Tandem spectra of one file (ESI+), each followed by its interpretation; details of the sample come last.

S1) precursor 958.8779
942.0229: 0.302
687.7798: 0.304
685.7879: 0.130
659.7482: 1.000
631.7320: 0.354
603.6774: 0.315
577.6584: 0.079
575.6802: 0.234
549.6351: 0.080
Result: Tentative composition C61H116NO6+. RT 29.3 min.

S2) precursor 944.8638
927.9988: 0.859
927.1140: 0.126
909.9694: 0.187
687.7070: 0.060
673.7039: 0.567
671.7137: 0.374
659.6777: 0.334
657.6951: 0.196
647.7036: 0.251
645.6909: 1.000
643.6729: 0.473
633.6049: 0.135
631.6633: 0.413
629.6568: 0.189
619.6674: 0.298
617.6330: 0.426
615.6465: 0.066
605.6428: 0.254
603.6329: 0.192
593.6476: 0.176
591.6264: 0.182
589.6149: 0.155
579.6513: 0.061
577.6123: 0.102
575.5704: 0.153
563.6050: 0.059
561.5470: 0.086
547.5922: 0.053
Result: Tentative composition C60H114NO6+. RT 29.2 min.

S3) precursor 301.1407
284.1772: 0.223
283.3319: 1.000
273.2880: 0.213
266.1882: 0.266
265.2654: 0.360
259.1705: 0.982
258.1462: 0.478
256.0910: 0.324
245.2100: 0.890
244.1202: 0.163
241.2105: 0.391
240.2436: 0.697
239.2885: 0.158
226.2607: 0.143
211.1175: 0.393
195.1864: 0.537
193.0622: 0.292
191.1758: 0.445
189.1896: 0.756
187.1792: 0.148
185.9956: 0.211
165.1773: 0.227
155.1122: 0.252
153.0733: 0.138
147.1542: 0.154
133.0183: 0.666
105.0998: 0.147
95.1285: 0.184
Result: Tentative composition C16H22NaO4+. This scan alone may not settle the call. Some main peaks are unassigned, so the spectrum may be mixed. RT 29.3 min.

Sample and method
Organism: Homo sapiens
Instrument: LTQ Orbitrap Velos
Study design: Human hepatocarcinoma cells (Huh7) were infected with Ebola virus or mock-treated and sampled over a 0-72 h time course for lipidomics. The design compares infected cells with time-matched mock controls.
Extract: chloroform/methanol lipid phase (MPLEx)
Time: 48 h
Treatment: mock infection (no virus)
Method: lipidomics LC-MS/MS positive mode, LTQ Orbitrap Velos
Material: hepatocarcinoma cell line cells
Title: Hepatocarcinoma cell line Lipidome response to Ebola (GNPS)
Tags: omics, lipidomics, Ebola
